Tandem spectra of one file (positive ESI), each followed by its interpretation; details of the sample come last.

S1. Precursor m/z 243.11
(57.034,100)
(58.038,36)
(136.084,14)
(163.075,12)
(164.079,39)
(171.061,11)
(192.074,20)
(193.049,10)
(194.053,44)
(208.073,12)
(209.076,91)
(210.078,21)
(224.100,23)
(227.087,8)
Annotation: Small ions: 57.034 C3H5O+. tR 3.2 min.

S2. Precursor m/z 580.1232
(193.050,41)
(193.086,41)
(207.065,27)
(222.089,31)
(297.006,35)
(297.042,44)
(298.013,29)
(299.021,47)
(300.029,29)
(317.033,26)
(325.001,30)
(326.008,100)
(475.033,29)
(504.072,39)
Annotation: No confident match or formula. tR 3.2 min.

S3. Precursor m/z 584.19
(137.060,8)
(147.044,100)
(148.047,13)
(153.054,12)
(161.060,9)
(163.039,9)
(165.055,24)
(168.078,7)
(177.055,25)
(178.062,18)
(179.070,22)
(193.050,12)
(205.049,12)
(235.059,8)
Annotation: Not annotated. tR 3.2 min.

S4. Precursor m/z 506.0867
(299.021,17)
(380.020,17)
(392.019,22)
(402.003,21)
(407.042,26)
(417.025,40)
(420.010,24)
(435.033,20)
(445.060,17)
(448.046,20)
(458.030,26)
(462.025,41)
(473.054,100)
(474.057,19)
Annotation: Unassigned. tR 3.2 min.

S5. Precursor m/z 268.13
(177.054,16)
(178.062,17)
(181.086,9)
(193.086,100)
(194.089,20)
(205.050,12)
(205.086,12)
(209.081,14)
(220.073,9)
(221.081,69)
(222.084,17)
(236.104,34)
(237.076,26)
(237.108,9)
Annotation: Reads as calcium adduct ion (CaC8H24N2O5+). (p = 0.63). tR 3.2 min.

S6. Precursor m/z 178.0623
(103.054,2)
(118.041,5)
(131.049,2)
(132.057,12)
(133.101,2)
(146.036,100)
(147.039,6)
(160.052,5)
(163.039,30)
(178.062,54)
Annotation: Reads as calcium adduct ion (CaC4H14N2O3+). (p = 0.66). tR 3.3 min.

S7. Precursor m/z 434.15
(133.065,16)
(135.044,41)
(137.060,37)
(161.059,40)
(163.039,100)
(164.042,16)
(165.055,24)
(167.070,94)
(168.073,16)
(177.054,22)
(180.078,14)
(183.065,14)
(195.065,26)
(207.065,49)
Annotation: Best ion formula, uncertain: C22H25O9+. What was isolated is the M+1 isotope of that ion. (p = 0.54). tR 3.3 min.

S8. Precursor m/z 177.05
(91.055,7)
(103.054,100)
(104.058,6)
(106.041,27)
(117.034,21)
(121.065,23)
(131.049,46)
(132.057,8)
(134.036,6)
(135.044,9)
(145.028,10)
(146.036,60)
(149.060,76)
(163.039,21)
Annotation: Small ions: 103.054 C8H7+, 91.055 C7H7+. tR 3.3 min.

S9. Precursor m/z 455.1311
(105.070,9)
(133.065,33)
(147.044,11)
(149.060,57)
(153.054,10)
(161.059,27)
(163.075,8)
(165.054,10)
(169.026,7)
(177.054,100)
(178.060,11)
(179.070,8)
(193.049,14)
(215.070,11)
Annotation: Small ions: 105.070 C8H9+. tR 3.3 min.

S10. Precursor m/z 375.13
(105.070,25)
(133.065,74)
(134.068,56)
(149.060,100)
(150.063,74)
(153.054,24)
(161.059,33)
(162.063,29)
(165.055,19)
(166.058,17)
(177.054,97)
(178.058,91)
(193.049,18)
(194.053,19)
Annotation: Small ions: 105.070 C8H9+. tR 3.4 min.

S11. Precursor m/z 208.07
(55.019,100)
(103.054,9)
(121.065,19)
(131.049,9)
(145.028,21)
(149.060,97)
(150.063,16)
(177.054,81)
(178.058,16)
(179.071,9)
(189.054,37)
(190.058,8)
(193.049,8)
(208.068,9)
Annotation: Small ions: 55.019 C3H3O+. tR 3.4 min.

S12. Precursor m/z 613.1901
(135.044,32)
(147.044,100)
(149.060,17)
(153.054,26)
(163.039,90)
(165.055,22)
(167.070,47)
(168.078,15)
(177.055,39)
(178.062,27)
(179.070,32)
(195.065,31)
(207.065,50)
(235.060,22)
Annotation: Unassigned. tR 3.4 min.

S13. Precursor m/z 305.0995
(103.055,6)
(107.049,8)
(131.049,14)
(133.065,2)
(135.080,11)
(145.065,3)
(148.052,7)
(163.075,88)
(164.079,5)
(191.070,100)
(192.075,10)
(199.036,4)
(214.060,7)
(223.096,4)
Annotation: Small ions: 103.055 C8H7+. tR 3.4 min.

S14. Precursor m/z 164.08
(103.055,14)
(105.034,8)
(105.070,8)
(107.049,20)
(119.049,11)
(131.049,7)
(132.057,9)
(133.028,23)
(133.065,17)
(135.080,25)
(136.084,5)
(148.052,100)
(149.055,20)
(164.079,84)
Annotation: No confident match or formula. tR 3.4 min.

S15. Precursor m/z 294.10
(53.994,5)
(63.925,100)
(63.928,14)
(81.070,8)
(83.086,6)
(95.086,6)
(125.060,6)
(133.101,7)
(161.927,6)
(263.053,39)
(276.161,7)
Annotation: Small ions: 133.101 C10H13+, 95.086 C7H11+, 83.086 C6H11+, 81.070 C6H9+. tR 3.4 min.

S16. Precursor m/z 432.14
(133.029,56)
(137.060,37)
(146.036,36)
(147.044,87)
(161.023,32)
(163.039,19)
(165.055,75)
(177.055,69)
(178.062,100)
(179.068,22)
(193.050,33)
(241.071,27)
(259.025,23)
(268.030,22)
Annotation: Unknown. tR 3.4 min.

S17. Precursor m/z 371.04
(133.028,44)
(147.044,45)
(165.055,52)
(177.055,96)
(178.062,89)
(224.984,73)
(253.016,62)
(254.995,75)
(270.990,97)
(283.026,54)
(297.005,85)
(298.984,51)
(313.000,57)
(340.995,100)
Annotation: Unassigned. tR 3.5 min.

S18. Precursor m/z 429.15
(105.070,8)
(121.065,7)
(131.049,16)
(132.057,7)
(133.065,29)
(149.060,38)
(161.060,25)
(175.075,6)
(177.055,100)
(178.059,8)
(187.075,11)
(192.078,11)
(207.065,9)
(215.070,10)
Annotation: Small ions: 105.070 C8H9+. tR 3.5 min.

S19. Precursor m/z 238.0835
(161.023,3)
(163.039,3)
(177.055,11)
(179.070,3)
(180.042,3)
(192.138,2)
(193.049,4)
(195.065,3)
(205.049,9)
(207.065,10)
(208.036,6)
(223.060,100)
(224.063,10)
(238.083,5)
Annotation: Unassigned. tR 3.5 min.

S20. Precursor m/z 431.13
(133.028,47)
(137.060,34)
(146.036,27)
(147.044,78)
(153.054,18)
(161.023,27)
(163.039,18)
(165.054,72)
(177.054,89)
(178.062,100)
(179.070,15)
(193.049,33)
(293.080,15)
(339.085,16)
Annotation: No annotation. tR 3.5 min.

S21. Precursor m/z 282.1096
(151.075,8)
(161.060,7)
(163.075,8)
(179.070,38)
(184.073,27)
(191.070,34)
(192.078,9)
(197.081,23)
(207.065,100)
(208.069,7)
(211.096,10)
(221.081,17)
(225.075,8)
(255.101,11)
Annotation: Reads as calcium adduct ion (CaC8H22N2O6+). (p = 0.61). tR 3.5 min.

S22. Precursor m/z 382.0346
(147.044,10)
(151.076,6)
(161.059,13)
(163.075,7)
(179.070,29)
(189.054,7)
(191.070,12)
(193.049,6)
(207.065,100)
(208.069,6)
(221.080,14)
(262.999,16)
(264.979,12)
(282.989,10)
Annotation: Unknown. tR 3.5 min.

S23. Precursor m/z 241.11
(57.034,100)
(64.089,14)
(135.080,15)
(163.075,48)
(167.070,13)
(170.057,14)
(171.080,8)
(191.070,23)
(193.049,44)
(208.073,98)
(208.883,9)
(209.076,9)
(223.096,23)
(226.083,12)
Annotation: Reads as metal adduct ion. (p = 0.57). tR 3.5 min.

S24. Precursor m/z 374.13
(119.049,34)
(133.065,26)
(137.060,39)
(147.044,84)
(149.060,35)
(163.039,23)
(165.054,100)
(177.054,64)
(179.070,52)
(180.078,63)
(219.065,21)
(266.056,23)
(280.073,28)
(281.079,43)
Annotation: Best ion formula, uncertain: C20H21O7+. What was isolated is the M+1 isotope of that ion. (p = 0.79). tR 3.5 min.

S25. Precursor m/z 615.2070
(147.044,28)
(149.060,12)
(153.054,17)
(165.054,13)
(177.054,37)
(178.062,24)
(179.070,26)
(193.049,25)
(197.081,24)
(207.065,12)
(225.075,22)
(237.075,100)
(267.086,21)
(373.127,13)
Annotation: No confident match or formula. tR 3.5 min.

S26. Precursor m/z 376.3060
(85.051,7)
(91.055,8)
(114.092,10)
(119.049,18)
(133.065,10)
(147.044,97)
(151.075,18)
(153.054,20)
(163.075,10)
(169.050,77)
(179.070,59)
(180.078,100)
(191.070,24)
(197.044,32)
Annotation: Small ions: 91.055 C7H7+. tR 3.6 min.

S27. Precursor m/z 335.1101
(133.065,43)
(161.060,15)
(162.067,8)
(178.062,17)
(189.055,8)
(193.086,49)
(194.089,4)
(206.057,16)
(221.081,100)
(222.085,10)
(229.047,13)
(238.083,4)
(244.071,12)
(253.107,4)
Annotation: Not annotated. tR 3.6 min.

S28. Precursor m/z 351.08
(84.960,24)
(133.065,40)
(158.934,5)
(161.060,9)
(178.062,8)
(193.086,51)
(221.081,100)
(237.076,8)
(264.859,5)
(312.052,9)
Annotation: Unassigned. tR 3.6 min.

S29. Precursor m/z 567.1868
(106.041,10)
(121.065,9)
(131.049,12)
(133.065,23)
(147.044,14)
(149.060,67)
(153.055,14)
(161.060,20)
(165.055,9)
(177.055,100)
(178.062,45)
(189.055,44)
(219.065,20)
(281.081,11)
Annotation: Unassigned. tR 3.7 min.

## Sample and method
Organism or sample type: Euphorbiaceae
MS platform: Q-Exactive Plus
Study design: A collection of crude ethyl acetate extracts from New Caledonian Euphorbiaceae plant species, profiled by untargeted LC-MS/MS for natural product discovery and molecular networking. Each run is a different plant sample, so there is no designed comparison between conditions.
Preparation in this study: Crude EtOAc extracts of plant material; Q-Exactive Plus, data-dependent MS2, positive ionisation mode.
Run details: method: Q-Exactive Plus, ddMS2, positive mode; material: plant crude extract; setting: New Caledonia; extract: ethyl acetate
Data set: New Caledonian Euphorbiaceae part1
Keywords: euphorbiaceae, new-caledonia
